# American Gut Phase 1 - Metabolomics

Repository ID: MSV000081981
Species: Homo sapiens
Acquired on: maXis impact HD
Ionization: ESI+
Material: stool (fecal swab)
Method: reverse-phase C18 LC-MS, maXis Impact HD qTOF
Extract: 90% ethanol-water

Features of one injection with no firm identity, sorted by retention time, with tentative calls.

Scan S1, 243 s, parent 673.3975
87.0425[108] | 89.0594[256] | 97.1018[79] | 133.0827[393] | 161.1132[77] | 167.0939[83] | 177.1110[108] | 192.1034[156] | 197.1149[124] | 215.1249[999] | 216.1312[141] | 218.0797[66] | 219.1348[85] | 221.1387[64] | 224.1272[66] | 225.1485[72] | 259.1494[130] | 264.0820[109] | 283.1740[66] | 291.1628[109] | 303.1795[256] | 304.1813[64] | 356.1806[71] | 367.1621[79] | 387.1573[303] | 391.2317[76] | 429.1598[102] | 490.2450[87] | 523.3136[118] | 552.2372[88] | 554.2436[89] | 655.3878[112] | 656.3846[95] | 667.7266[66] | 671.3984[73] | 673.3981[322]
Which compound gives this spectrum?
Neutral losses: H2O to 655.3878. Ion formula probably C31H61O15+. This scan alone may not settle the call. (p = 0.71)

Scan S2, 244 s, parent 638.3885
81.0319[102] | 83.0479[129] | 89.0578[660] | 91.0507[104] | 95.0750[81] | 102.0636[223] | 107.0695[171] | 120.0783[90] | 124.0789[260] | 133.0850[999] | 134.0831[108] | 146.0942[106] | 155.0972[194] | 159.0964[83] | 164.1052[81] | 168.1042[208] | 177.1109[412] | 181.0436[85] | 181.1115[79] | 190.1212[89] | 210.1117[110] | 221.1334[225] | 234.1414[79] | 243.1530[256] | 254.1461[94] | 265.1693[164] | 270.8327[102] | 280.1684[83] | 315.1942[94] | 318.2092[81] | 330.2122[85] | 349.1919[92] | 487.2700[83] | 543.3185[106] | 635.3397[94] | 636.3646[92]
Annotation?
Ion formula probably C27H60NO15+. This scan alone may not settle the call. (p = 0.65)

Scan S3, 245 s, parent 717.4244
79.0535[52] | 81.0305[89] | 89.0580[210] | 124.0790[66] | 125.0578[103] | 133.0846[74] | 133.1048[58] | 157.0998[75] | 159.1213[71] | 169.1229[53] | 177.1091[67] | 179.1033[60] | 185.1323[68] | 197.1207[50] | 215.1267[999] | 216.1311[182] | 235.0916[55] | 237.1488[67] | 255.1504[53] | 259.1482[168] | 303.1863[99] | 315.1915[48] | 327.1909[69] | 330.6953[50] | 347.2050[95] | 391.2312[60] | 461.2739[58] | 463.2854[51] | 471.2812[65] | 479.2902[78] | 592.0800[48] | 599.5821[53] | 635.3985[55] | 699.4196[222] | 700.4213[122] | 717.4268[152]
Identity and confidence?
C33H65O16+; most likely C33H64O16 as [M+H]+. No structure assigned. This scan alone may not settle the call. (p = 0.92).
Possible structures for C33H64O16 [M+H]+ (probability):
O=C(O)CCCCCCCC(=O)OCCOCCOCCOCCOCCOCCOCCOCCOCCOCCOCCOCCO (in silico) (0.19)
other (0.81)

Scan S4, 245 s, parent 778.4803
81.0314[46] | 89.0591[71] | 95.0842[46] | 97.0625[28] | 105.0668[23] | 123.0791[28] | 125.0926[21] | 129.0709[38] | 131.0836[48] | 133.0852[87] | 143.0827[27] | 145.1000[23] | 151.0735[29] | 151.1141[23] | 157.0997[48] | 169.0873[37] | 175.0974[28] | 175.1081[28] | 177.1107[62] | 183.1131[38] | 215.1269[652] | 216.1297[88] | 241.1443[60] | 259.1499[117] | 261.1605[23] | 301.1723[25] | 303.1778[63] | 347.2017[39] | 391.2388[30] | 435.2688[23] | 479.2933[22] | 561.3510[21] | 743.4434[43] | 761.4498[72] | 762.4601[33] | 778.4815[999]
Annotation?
Neutral losses: NH3 to 761.4498. C35H72NO17+; most likely C35H68O17 as [M+NH4]+. No structure assigned. This scan alone may not settle the call. (p = 0.90).
Possible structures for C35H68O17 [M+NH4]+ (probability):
O=C(O)CCCCCCCC(=O)OCCOCCOCCOCCOCCOCCOCCOCCOCCOCCOCCOCCOCCO (in silico) (0.16)
other (0.84)

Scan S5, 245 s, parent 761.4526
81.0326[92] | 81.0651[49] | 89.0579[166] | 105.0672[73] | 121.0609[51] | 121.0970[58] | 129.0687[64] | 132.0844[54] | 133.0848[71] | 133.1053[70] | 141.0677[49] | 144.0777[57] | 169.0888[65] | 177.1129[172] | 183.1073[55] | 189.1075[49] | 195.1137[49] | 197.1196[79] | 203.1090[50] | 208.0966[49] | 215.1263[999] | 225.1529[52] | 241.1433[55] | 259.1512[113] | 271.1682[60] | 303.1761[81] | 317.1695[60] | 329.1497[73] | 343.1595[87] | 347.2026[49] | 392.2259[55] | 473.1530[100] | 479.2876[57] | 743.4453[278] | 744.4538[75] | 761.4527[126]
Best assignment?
C35H69O17+; most likely C35H68O17 as [M+H]+. No structure assigned. This scan alone may not settle the call. (p = 0.79).
Possible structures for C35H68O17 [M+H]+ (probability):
O=C(O)CCCCCCCC(=O)OCCOCCOCCOCCOCCOCCOCCOCCOCCOCCOCCOCCOCCO (in silico) (0.13)
other (0.87)

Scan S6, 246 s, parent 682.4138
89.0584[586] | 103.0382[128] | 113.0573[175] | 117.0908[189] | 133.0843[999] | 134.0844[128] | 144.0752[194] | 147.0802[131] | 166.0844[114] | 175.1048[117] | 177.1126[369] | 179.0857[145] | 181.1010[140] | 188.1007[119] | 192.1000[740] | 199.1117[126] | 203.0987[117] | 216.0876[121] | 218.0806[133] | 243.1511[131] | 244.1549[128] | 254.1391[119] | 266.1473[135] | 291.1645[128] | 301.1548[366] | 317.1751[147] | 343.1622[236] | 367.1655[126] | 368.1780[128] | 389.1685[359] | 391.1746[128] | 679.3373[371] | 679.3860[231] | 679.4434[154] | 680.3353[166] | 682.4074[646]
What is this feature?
Ion formula probably C36H60NO11+. This scan alone may not settle the call. (p = 0.80)

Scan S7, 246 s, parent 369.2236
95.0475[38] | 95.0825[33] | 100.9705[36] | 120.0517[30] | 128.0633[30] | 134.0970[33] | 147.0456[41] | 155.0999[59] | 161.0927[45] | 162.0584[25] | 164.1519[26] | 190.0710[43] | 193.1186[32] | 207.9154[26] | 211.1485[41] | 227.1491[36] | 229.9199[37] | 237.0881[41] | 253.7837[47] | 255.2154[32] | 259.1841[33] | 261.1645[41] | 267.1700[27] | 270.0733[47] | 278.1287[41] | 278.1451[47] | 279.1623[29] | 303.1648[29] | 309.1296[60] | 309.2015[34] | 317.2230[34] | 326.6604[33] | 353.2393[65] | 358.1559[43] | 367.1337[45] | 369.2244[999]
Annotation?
Neutral losses: C2H4O2 to 309.2015. Ion formula probably C18H34NaO6+. Another ion of the same compound would help confirm this.

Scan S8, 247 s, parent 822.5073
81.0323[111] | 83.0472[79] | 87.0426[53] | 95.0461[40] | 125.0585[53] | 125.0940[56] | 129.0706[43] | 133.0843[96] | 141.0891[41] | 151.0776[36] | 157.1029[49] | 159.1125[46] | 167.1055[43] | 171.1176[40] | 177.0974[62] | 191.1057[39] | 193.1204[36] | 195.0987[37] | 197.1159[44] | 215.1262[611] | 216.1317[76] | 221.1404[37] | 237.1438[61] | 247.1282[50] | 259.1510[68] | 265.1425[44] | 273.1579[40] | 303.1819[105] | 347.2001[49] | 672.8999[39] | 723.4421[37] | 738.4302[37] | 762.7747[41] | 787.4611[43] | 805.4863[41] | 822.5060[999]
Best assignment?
C37H76NO18+; most likely C37H72O18 as [M+NH4]+. No structure assigned. This scan alone may not settle the call. (p = 0.79).
Possible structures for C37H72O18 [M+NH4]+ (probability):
O=C(O)CCCCCCCC(=O)OCCOCCOCCOCCOCCOCCOCCOCCOCCOCCOCCOCCOCCOCCO (in silico) (0.12)
other (0.88)

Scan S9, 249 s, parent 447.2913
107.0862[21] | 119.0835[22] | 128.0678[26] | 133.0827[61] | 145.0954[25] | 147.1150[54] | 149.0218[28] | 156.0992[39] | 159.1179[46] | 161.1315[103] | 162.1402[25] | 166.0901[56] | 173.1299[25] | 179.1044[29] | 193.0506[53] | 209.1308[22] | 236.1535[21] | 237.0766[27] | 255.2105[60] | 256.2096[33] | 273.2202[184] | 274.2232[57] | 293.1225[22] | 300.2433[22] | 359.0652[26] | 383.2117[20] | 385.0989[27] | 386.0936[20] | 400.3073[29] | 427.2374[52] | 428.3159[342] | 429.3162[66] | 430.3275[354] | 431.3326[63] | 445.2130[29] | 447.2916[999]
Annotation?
Ion formula probably C21H44NaO8+. Another ion of the same compound would help confirm this.

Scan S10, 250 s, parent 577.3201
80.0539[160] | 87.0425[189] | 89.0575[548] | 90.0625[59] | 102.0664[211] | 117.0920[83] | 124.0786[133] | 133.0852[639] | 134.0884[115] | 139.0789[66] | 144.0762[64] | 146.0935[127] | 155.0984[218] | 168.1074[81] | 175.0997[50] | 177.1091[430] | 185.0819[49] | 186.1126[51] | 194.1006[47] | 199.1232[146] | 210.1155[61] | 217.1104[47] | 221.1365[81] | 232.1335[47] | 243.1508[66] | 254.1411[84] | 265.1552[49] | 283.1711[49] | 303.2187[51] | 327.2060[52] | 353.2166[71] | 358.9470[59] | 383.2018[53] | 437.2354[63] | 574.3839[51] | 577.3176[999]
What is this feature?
Ion formula probably C28H49O12+. This scan alone may not settle the call. (p = 0.79).
Possible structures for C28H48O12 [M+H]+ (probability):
CC(=O)OCCOCCOCCOCCOCCOCCOCCOCCOCCOCCOc1ccccc1 (0.14)
COC(=O)CCOCCOCCOCCOCCOCCOCCOCCOCCOCCOc1ccccc1 (0.09)
other (0.77)

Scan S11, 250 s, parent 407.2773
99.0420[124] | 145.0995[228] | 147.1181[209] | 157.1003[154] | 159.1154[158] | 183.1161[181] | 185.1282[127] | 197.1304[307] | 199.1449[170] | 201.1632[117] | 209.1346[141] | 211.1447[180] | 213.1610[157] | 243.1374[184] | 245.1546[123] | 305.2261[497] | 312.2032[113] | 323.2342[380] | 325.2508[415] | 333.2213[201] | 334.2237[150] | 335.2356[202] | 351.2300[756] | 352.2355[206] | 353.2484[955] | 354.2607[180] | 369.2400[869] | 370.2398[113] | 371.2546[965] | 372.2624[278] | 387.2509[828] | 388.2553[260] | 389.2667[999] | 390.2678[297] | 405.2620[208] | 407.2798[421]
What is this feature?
Neutral losses: H2O to 389.2667, 2 H2O to 371.2546. Fragments: 389.2667 C24H37O4+, 371.2546 C24H35O3+, 325.2508 C23H33O+, 323.2342 C23H31O+, 197.1304 C15H17+, 145.0995 C11H13+. [M+H]+ of C24H38O5; probably 3-alpha-7-beta-12-keto, CC(CCC(=O)O)C1CCC2C3C(O)CC4CC(O)CCC4(C)C3CC(=O)C12C or a near isomer. Likely class: Steroids and steroid derivatives. (p = 0.78).
Possible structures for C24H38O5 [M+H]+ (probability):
3-alpha-7-beta-12-keto, CC(CCC(=O)O)C1CCC2C3C(O)CC4CC(O)CCC4(C)C3CC(=O)C12C (0.42)
3alpha,12beta-Dihydroxy-11-oxo-5beta-cholan-24-oic Acid, CC(CCC(=O)O)C1CCC2C3CCC4CC(O)CCC4(C)C3C(=O)C(O)C12C (0.04)
other (0.54)

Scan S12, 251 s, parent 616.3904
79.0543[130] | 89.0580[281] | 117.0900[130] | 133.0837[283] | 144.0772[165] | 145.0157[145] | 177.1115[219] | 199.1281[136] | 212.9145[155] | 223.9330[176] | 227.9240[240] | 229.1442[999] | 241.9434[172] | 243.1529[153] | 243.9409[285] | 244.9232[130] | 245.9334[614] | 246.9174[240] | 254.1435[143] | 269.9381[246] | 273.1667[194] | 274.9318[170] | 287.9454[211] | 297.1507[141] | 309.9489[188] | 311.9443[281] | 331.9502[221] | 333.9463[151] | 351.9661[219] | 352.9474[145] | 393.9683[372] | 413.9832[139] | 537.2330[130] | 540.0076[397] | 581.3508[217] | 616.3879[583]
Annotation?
Neutral losses: H2O + NH3 to 581.3508. Ion formula probably C28H58NO13+. This scan alone may not settle the call. Some main peaks are unassigned, so the spectrum may be mixed.

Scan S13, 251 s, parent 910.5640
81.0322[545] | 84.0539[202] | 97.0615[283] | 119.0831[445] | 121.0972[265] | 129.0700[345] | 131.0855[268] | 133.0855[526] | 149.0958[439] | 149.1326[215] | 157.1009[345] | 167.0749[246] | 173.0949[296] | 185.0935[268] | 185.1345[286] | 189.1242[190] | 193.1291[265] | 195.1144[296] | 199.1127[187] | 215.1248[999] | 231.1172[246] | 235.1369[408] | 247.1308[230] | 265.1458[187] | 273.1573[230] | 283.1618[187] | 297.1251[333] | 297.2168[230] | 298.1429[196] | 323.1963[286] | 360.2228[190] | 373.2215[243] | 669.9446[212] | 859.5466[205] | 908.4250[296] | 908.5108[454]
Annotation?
Ion formula probably C52H80NO12+. Another ion of the same compound would help confirm this. (p = 0.52)

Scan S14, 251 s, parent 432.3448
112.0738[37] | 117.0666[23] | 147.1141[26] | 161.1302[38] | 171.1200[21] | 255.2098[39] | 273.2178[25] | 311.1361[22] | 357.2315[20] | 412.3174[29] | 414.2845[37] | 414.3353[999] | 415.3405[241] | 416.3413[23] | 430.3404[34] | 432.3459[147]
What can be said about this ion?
Neutral losses: H2O to 414.3353. Tentatively CC1CNC2C(C)C3C(CC4C5CCC6CC(O)CCC6(C)C5CCC43C)OC2(O)C1 or a related isomer (C27H45NO3, [M+H]+). Likely class: Steroids and steroid derivatives. (p = 0.51).
Possible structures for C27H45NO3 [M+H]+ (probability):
CC1CNC2C(C)C3C(CC4C5CCC6CC(O)CCC6(C)C5CCC43C)OC2(O)C1 (0.35)
CC1CNC2(CC1O)OC1CC3C4CCC5CC(O)CCC5(C)C4CCC3(C)C1C2C (0.06)
Peimine, CC1CCC2N(C1)CC1C3CC4C(CC(O)C5CC(O)CCC54C)C3CCC1C2(C)O (0.03)
other (0.56)

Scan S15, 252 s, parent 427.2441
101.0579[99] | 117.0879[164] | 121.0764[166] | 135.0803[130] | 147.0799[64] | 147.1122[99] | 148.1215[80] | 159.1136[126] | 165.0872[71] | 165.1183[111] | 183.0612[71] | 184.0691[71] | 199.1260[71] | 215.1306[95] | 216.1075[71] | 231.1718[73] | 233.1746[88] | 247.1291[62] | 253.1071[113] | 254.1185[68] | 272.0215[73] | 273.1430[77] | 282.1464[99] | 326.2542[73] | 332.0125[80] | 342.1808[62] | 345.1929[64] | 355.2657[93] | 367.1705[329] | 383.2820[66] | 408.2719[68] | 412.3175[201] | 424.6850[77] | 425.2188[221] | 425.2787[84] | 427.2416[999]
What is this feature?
Ion formula probably C24H36NaO5+. This scan alone may not settle the call.
